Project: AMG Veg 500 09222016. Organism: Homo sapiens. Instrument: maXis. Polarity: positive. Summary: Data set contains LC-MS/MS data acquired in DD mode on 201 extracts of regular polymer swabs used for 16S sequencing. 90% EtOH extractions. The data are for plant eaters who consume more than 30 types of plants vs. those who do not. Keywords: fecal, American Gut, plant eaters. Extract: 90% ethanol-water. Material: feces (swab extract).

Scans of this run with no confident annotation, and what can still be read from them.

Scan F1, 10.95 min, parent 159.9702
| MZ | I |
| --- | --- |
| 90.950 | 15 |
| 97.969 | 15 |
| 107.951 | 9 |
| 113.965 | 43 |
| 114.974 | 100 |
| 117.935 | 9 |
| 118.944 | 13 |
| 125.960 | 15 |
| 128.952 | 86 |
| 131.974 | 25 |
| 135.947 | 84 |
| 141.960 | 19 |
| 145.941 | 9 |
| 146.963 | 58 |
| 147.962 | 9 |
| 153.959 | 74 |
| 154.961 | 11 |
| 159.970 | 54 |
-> Likely inorganic or metal-containing ion. Confidence 0.80.

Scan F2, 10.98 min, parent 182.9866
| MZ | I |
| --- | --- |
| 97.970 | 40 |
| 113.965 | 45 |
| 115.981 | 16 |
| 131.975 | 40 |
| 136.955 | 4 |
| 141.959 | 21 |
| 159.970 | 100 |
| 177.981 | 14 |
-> Likely inorganic or metal-containing ion. Confidence 0.80.

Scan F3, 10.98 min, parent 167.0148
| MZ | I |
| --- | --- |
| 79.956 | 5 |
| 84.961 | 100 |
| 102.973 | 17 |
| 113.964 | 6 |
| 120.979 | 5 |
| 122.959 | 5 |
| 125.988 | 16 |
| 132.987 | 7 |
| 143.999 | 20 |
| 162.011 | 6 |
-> Likely manganese adduct ion: MnC6H10NO+. Confidence 0.63.

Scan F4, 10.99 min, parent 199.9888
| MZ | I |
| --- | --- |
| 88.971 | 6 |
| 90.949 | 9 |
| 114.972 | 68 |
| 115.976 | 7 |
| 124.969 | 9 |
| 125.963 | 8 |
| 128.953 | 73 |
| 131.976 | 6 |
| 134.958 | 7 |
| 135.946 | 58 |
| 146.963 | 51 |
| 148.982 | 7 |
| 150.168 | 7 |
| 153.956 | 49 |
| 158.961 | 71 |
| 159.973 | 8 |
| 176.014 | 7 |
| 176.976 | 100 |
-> Likely inorganic or metal-containing ion. Confidence 0.80.

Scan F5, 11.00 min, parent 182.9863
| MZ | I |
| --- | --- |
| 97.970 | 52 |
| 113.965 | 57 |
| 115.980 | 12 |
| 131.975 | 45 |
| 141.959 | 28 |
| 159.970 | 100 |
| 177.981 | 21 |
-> Likely inorganic or metal-containing ion. Confidence 0.80.

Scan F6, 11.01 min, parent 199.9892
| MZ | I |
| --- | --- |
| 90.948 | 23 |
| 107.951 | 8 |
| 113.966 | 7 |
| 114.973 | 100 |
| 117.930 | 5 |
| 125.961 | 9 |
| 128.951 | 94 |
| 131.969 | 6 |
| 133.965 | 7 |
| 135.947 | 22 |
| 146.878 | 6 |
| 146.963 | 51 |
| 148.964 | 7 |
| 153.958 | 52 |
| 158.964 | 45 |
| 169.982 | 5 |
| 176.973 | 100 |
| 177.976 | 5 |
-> Likely inorganic or metal-containing ion. Confidence 0.80.

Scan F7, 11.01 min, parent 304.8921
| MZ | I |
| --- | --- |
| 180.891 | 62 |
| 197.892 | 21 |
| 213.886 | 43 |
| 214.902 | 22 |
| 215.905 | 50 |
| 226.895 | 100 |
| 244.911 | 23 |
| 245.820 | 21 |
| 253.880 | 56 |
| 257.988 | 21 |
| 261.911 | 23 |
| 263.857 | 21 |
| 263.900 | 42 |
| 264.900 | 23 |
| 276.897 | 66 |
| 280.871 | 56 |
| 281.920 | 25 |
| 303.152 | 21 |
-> Likely inorganic or metal-containing ion. Confidence 0.65.

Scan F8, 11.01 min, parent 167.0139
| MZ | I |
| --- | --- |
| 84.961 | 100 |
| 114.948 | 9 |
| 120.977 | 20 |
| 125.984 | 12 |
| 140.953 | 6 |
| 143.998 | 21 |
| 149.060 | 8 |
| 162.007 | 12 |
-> Likely manganese adduct ion: MnC6H10NO+. Confidence 0.63.

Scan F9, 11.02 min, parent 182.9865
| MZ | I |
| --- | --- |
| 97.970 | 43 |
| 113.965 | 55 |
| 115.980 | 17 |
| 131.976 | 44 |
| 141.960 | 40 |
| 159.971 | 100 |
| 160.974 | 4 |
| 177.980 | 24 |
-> Likely inorganic or metal-containing ion. Confidence 0.80.

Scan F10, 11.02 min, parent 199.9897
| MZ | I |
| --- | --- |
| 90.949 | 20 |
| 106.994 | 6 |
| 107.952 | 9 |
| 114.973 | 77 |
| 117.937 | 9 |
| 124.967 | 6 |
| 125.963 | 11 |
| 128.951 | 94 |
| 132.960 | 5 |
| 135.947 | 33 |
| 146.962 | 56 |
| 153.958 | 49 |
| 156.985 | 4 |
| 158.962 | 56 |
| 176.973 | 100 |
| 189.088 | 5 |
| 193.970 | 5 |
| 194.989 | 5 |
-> Likely inorganic or metal-containing ion. Confidence 0.80.

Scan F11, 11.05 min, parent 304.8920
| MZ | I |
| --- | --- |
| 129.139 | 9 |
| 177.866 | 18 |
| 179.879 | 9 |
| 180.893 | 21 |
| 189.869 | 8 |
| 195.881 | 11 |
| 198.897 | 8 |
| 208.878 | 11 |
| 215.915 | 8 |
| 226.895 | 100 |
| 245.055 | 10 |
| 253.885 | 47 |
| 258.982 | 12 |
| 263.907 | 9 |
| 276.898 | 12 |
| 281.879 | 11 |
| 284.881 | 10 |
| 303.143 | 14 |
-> Likely inorganic or metal-containing ion. Confidence 0.65.

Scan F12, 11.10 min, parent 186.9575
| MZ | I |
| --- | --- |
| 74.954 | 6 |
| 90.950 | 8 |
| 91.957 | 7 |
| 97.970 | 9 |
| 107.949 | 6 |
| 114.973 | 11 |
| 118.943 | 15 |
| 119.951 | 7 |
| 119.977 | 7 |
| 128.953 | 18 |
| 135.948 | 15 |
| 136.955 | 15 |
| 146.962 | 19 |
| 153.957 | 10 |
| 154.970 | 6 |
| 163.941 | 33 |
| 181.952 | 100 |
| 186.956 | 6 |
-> Likely inorganic or metal-containing ion. Confidence 0.80.

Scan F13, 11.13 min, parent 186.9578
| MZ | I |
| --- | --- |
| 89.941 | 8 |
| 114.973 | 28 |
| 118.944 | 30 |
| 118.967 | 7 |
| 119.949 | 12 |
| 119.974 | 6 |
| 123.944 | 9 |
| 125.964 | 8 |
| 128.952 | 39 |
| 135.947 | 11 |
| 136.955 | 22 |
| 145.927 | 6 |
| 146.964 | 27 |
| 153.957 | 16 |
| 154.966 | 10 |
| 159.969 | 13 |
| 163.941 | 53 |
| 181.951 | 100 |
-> Likely inorganic or metal-containing ion. Confidence 0.80.

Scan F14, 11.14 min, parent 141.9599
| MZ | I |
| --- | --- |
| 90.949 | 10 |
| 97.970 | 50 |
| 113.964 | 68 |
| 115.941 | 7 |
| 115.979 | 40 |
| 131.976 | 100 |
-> Likely inorganic or metal-containing ion. Confidence 0.80.

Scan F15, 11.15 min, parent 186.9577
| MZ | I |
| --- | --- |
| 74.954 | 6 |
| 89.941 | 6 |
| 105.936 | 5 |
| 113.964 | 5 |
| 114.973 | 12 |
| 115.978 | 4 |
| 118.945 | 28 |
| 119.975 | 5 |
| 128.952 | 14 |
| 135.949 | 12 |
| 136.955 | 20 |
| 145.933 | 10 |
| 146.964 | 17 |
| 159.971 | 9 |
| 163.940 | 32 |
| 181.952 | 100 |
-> Likely inorganic or metal-containing ion. Confidence 0.80.

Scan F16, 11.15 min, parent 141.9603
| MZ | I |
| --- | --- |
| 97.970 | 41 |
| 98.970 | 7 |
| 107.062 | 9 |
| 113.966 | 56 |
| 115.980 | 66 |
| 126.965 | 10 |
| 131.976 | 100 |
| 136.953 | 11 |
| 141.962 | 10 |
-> Likely inorganic or metal-containing ion. Confidence 0.80.

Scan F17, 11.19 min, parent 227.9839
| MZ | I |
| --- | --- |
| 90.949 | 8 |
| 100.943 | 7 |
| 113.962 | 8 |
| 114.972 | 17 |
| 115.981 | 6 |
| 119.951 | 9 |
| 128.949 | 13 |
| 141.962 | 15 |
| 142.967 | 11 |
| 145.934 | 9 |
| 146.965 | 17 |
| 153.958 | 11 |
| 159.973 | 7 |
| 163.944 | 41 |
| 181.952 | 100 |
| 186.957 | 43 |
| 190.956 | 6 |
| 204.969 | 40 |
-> Likely inorganic or metal-containing ion. Confidence 0.80.

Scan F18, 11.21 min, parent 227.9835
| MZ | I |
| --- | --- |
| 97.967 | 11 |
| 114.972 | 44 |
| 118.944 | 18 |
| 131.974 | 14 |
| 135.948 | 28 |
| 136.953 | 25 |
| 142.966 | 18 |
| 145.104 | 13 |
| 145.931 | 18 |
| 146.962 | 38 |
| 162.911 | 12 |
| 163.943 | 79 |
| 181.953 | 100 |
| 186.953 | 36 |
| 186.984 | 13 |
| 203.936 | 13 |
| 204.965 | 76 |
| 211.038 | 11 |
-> Likely inorganic or metal-containing ion. Confidence 0.80.

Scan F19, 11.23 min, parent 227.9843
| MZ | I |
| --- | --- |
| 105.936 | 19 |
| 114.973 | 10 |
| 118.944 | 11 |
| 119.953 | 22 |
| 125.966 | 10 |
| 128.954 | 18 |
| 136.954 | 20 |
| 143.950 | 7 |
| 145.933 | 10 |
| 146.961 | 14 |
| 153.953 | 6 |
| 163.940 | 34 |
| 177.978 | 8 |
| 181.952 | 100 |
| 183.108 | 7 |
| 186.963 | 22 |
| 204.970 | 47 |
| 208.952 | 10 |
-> Likely inorganic or metal-containing ion. Confidence 0.80.

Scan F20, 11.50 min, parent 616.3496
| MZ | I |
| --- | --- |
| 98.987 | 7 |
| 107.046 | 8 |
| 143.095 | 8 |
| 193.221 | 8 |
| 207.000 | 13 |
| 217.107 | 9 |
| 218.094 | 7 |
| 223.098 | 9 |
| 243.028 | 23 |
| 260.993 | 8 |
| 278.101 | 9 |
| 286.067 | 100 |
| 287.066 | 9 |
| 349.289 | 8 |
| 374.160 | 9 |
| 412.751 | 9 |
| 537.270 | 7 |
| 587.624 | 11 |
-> Formula candidates: C27H55NO12P+ 0.10.

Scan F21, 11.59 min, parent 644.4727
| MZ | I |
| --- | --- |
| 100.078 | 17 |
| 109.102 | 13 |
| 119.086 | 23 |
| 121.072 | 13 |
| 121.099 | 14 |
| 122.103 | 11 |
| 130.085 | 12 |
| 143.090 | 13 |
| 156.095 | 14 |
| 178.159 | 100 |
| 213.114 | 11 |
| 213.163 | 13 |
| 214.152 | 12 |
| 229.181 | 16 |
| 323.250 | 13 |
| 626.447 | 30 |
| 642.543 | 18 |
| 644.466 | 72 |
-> By mass alone: 119.086 C9H11+, 109.102 C8H13+.

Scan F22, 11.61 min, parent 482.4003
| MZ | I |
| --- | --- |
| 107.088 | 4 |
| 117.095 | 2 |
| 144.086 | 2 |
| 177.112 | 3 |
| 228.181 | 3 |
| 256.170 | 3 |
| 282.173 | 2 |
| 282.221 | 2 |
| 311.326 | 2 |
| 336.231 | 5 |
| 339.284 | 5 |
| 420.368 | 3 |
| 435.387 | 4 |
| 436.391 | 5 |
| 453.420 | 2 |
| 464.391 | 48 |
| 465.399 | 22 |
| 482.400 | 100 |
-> Losses from the precursor: H2O to 464.391. Formula candidates: C32H52NO2+ 0.91. Top candidate: [M+H]+ of C32H51NO2. Under C32H52NO2+: peaks explained: 464.391 C32H50NO+, 256.170 C17H22NO+.

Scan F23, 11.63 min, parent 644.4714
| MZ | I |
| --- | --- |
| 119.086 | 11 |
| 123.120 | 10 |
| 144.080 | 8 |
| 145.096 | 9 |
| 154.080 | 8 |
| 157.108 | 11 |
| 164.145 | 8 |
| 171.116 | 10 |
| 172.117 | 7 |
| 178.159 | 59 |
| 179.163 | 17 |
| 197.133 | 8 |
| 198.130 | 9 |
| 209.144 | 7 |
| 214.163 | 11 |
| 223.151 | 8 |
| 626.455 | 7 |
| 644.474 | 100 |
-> By mass alone: 164.145 C11H18N+, 119.086 C9H11+.

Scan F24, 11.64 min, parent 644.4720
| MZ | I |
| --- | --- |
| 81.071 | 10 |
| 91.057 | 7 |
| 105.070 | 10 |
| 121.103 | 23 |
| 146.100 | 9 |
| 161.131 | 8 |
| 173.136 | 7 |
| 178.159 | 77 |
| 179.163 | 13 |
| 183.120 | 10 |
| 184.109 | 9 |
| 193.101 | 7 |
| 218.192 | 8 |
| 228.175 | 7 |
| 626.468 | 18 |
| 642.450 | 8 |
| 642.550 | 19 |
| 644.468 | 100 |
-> By mass alone: 105.070 C8H9+, 81.071 C6H9+.

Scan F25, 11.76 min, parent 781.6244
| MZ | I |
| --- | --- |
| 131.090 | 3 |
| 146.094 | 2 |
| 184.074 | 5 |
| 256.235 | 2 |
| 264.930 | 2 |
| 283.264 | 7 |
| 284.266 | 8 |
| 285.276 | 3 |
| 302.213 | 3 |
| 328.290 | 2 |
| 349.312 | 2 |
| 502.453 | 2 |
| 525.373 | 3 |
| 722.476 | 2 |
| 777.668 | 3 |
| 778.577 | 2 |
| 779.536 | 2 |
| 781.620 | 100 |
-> Unassigned.
